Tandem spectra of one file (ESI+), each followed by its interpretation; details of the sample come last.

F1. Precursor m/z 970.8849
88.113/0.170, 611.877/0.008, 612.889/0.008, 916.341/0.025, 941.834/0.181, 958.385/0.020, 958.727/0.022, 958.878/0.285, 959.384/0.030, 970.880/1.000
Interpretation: Tentative composition C62H116NO6+. Elutes at 626 s.

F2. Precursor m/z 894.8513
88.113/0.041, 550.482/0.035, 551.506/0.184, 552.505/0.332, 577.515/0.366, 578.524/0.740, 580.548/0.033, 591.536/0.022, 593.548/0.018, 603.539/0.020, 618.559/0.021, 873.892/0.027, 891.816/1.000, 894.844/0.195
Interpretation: Ion formula C56H112NO6+; adduct and structure open. Some main peaks are unassigned, so the spectrum may be mixed. Elutes at 633 s.

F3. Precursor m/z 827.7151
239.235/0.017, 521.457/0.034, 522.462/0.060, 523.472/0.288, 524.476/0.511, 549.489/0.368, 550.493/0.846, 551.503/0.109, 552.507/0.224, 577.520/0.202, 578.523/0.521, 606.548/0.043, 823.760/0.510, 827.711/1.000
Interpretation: Tentative composition C51H96NaO6+. Likely class: Glycerolipids. Elutes at 620 s.

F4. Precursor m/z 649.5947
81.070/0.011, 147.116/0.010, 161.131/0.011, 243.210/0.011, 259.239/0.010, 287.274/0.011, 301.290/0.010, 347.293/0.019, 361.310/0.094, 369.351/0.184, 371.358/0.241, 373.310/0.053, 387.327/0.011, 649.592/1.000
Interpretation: Ion formula C45H77O2+; adduct and structure open. Likely class: Steroids and steroid derivatives. Elutes at 640 s.

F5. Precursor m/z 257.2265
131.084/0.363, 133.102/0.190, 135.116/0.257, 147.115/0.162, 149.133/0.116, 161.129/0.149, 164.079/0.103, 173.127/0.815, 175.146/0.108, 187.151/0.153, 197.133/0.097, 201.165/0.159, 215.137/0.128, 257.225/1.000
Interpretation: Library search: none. No formula scored well. Low-mass fragments fit 149.133 C11H17+, 133.102 C10H13+. Elutes at 642 s.

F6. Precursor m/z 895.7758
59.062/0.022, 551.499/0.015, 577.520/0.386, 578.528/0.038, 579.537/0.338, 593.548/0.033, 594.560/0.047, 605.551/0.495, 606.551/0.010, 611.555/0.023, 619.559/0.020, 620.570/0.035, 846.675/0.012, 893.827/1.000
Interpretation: Tentative composition C56H104NaO6+. A better scan would help confirm this. Elutes at 645 s.

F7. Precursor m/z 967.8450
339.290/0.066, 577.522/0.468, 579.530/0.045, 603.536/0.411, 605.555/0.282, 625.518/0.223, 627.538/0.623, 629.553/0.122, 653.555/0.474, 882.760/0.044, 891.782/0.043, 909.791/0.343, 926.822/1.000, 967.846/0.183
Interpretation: Tentative composition C61H111N2O6+. Another ion of the same compound would help confirm this. Elutes at 631 s.

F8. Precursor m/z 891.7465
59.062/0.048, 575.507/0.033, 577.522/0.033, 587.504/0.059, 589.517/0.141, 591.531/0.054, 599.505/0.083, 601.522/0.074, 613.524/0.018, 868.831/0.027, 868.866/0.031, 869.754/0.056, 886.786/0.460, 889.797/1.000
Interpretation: Ion formula C56H100NaO6+; adduct and structure open. Another ion of the same compound would help confirm this. Some main peaks are unassigned, so the spectrum may be mixed. Elutes at 620 s.

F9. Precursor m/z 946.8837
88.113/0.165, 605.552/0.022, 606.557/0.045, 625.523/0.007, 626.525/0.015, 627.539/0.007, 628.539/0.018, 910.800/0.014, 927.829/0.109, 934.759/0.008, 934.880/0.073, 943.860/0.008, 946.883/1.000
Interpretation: Tentative composition C60H116NO6+. Elutes at 634 s.

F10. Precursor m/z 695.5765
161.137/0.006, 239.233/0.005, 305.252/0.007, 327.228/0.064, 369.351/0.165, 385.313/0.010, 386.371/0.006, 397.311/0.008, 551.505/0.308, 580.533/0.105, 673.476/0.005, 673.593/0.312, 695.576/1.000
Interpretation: Ion formula C47H76NaO2+; adduct and structure open. Another ion of the same compound would help confirm this. Elutes at 632 s.

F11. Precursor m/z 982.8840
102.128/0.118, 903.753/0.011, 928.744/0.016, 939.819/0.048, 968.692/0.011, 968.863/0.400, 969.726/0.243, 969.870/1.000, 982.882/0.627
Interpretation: Tentative composition C63H116NO6+. Elutes at 616 s.

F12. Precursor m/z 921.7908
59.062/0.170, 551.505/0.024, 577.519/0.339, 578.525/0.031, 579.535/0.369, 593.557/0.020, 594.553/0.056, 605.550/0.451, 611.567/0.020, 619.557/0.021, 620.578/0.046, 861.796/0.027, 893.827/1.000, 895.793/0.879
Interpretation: Ion formula C58H106NaO6+; adduct and structure open. Another ion of the same compound would help confirm this. Elutes at 645 s.

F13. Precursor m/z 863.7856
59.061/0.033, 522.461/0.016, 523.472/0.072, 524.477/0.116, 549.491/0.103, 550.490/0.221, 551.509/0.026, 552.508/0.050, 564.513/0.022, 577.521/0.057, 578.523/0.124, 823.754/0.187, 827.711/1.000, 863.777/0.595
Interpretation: Ion formula C53H103N2O6+; adduct and structure open. Another ion of the same compound would help confirm this. Elutes at 620 s.

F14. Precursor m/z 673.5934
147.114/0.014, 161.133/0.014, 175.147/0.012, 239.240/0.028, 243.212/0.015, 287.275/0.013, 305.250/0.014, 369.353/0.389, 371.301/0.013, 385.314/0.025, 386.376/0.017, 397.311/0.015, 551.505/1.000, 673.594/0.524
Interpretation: Tentative composition C47H77O2+. Another ion of the same compound would help confirm this. Some main peaks are unassigned, so the spectrum may be mixed. Elutes at 632 s.

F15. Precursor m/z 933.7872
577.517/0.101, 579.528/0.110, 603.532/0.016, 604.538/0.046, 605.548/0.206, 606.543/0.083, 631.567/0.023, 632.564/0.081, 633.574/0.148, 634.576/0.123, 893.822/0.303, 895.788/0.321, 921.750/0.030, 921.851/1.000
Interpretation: Ion formula C59H106NaO6+; adduct and structure open. Another ion of the same compound would help confirm this. Elutes at 646 s.

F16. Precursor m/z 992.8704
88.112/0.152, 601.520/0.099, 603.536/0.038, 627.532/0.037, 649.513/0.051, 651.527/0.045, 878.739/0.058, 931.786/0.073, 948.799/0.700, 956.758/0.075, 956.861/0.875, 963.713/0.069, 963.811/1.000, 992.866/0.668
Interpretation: Main product ions: 948.799 C61H106NO6+, 649.513 C43H69O4+, 601.520 C39H69O4+. Tentative composition C64H114NO6+. Elutes at 613 s.

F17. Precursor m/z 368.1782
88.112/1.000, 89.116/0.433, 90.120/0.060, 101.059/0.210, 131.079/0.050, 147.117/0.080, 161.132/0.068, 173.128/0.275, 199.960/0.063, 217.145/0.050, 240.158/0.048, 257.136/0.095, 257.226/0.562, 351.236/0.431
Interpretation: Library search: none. No formula scored well. Low-mass fragments fit 161.132 C12H17+, 147.117 C11H15+, 88.112 C5H14N+. Elutes at 642 s.

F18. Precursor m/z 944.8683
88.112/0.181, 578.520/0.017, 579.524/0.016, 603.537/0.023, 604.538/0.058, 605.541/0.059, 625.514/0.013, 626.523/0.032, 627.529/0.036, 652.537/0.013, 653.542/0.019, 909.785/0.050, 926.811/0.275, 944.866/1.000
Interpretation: Tentative composition C60H114NO6+. Elutes at 621 s.

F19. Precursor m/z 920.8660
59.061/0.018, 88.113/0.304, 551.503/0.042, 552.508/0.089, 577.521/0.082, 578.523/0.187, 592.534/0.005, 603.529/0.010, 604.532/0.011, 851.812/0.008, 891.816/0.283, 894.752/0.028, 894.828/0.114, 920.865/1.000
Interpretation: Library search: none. No formula scored well. Low-mass fragments fit 88.113 C5H14N+, 59.061 C2H7N2+. Elutes at 633 s.

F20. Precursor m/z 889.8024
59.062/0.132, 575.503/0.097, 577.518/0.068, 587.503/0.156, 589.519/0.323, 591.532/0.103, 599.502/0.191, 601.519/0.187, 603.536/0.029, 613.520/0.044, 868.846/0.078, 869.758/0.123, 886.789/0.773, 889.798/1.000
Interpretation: Tentative composition C55H105N2O6+. Another ion of the same compound would help confirm this. Elutes at 620 s.

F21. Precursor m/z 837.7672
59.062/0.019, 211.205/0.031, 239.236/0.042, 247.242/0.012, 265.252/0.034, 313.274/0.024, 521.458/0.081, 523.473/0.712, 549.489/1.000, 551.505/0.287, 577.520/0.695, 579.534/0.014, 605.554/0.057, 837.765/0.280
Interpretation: Tentative composition C51H101N2O6+. Another ion of the same compound would help confirm this. Elutes at 617 s.

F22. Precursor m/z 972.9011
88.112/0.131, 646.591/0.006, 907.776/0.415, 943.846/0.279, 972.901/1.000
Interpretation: Tentative composition C62H118NO6+. A better scan would help confirm this. Elutes at 639 s.

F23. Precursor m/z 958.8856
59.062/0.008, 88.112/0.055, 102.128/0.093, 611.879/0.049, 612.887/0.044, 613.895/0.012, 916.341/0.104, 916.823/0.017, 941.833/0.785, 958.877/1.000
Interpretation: Tentative composition C61H116NO6+. A better scan would help confirm this. Elutes at 626 s.

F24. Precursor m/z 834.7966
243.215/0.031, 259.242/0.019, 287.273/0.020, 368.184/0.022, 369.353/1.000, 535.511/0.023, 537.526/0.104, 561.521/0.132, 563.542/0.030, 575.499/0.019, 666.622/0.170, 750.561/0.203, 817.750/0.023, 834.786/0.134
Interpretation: Tentative composition C53H104NO5+. Elutes at 645 s.

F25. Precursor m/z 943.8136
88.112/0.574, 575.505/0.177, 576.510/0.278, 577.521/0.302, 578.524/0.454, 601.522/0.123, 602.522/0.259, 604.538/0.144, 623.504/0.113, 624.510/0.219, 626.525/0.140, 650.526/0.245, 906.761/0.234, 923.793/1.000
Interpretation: Peaks explained: 623.504 C41H67O4+, 601.522 C39H69O4+, 577.521 C37H69O4+, 575.505 C37H67O4+. Tentative composition C63H107O5+. Elutes at 613 s.

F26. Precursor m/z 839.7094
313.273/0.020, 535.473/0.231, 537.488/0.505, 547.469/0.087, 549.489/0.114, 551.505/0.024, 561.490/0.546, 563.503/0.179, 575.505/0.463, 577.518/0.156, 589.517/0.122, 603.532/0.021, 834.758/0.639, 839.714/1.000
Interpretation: Tentative composition C52H96NaO6+. Elutes at 614 s.

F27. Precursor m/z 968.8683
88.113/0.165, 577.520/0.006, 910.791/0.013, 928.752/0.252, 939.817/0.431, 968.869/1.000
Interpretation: Tentative composition C62H114NO6+. Likely class: Glycerolipids. Elutes at 615 s.

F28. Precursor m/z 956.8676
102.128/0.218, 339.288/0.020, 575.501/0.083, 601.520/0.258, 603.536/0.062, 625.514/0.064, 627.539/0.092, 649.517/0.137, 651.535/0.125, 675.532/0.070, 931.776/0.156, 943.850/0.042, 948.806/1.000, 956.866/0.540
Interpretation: Ion formula C61H114NO6+; adduct and structure open. Some main peaks are unassigned, so the spectrum may be mixed. Elutes at 613 s.

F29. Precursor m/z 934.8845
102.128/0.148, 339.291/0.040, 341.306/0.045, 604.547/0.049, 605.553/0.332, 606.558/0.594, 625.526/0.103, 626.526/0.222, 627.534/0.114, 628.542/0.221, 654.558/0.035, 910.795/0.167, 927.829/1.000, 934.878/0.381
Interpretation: Tentative composition C59H116NO6+. Some main peaks are unassigned, so the spectrum may be mixed. Elutes at 633 s.

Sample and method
This injection: run type: pooled QC; method: QTOF positive mode
Dataset: Metabolomics Workbench ST000681 - GNPS - Retinal tissue knockout to study efflux of cholesterol (AGCA1/G1 double KO - TY and LysM cre)
